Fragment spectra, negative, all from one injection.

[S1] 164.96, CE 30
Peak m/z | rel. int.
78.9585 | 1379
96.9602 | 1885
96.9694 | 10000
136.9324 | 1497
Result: Reads as inorganic or metal-containing ion. Confidence 0.80. Observed at 194 s.

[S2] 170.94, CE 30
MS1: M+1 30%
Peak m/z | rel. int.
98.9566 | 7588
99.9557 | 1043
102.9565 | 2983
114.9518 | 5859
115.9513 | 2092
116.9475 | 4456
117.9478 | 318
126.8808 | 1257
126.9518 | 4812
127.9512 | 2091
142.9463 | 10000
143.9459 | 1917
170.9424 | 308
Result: Reads as inorganic or metal-containing ion. Confidence 0.80. Observed at 194 s.

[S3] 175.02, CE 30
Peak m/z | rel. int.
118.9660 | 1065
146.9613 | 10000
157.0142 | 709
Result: Reads as inorganic or metal-containing ion. Confidence 0.80. The spectrum may be mixed. Observed at 194 s.

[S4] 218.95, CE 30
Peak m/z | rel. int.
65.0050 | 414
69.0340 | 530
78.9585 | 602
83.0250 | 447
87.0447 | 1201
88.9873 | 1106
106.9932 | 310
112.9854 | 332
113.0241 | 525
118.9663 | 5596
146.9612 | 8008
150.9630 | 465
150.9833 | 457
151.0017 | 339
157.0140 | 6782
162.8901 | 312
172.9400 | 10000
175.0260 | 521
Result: Reads as inorganic or metal-containing ion. Confidence 0.80. Observed at 195 s.

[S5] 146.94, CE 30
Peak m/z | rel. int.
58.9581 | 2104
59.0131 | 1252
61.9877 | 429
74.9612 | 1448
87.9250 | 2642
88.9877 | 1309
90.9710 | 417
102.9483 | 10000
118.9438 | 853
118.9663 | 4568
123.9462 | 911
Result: Reads as inorganic or metal-containing ion. Confidence 0.80. Observed at 196 s.

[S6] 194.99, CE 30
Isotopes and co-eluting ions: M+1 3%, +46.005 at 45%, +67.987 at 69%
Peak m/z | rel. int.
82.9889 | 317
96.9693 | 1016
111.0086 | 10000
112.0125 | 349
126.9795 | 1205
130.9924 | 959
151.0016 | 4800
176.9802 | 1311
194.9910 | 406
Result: Small ions: 111.0086 C5H3O3-. Observed at 197 s.

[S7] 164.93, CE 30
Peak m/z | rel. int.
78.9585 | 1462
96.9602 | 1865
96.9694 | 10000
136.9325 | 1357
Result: Reads as inorganic or metal-containing ion. Confidence 0.80. Observed at 197 s.

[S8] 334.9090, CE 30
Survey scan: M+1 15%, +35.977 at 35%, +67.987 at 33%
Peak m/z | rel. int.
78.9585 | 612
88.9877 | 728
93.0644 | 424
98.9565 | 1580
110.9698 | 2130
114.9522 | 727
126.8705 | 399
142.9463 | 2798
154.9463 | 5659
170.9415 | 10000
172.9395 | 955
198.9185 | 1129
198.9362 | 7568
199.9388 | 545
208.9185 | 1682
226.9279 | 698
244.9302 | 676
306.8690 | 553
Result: Reads as inorganic or metal-containing ion. Confidence 0.80. Observed at 199 s.

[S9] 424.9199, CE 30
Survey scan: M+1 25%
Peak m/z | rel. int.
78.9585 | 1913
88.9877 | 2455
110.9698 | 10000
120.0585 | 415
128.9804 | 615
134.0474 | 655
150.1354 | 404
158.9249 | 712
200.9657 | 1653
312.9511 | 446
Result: Reads as inorganic or metal-containing ion. Confidence 0.80. Observed at 199 s.

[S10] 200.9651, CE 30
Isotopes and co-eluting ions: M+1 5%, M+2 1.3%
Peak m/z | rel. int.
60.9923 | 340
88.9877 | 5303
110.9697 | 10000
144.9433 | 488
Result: Reads as inorganic or metal-containing ion. Confidence 0.80. Observed at 200 s.

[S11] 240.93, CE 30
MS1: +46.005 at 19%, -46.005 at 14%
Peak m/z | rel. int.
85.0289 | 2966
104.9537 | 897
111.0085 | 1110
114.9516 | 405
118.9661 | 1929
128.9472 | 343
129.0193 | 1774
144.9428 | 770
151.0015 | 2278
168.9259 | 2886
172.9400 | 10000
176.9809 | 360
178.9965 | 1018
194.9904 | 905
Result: Reads as inorganic or metal-containing ion. Confidence 0.80. Observed at 200 s.

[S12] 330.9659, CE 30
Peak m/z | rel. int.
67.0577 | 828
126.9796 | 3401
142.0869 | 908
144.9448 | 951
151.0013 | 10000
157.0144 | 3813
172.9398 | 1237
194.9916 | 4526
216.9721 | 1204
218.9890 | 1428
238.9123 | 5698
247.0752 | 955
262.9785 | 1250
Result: Unassigned. The spectrum may be mixed. Observed at 202 s.

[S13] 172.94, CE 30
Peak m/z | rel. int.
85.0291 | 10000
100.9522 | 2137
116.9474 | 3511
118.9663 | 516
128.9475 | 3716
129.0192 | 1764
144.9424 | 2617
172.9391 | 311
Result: Reads as inorganic or metal-containing ion. Confidence 0.80. The spectrum may be mixed. Observed at 203 s.

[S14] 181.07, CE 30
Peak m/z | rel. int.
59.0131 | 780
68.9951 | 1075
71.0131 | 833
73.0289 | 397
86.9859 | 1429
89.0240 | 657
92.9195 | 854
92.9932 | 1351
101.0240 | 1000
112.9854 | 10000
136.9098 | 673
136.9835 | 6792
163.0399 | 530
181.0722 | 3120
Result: Small ions: 89.0240 C3H5O3-. The spectrum may be mixed. Observed at 203 s.

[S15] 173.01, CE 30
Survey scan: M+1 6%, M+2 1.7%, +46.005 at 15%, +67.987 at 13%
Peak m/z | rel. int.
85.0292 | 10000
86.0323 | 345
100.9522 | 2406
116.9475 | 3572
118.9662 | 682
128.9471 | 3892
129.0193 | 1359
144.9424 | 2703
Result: Small ions: 129.0193 C5H5O4-, 85.0292 C4H5O2-. Observed at 204 s.

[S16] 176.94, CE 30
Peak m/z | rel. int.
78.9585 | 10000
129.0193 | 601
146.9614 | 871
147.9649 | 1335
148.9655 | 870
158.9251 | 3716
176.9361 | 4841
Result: Reads as inorganic or metal-containing ion. Confidence 0.80. Observed at 205 s.

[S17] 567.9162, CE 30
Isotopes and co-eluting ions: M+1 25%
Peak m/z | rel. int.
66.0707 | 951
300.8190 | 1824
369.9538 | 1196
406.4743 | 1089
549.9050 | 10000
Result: Reads as inorganic or metal-containing ion. Confidence 0.65. Observed at 206 s.

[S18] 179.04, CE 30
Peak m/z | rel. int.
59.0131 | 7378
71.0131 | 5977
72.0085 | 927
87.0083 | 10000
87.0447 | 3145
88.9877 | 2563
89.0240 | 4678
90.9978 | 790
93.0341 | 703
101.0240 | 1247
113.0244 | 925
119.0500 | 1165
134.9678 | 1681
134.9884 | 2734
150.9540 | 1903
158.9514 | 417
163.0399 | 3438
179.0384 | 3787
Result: No confident match or formula. The spectrum may be mixed. Observed at 208 s.

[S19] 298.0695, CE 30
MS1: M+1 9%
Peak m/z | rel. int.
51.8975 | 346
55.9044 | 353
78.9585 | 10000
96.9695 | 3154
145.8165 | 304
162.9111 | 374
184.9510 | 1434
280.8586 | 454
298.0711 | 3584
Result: No confident match or formula. Observed at 209 s.

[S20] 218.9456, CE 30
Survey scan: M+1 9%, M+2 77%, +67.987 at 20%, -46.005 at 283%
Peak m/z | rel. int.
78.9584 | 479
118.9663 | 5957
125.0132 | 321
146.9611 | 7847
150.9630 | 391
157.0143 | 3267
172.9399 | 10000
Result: Reads as inorganic or metal-containing ion. Confidence 0.80. Observed at 210 s.

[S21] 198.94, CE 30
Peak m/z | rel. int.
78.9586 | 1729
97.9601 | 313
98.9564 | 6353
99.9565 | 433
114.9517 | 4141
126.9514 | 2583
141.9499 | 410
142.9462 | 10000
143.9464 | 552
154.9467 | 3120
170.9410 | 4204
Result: Reads as inorganic or metal-containing ion. Confidence 0.80. Observed at 211 s.

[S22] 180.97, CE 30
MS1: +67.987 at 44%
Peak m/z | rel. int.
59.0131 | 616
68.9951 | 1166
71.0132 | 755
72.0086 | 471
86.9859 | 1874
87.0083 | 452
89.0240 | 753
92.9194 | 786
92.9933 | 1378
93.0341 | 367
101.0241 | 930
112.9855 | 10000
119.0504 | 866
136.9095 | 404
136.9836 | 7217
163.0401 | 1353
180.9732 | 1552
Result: Reads as inorganic or metal-containing ion. Confidence 0.80. Observed at 213 s.

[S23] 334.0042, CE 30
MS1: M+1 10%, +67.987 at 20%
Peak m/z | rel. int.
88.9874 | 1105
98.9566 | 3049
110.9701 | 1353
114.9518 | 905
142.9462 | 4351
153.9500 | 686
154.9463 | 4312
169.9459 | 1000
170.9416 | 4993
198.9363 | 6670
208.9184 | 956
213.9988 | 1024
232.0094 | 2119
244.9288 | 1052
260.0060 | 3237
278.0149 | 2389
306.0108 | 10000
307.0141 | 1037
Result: Reads as inorganic or metal-containing ion. Confidence 0.65. Observed at 213 s.

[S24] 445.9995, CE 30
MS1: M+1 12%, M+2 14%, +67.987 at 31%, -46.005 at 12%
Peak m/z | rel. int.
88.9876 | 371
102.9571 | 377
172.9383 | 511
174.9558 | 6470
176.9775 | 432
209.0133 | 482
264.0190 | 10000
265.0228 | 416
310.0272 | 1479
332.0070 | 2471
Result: Not annotated. Observed at 213 s.

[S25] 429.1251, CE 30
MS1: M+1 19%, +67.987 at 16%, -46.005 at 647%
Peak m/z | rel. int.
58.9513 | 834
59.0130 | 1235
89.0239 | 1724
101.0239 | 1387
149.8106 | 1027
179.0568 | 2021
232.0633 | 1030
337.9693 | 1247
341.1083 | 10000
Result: Small ions: 101.0239 C4H5O3-, 89.0239 C3H5O3-. Observed at 214 s.

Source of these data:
Species: Zea mays
Acquired on: Thermo Q Exactive Orbitrap
Material: Maize kernel
Treatment: control temperature (normal day / normal night)
Method: negative mode
Time: 16 days after pollination
Run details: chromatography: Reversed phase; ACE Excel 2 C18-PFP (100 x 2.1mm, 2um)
Dataset: 2014 Biotron Experiment Metabolites
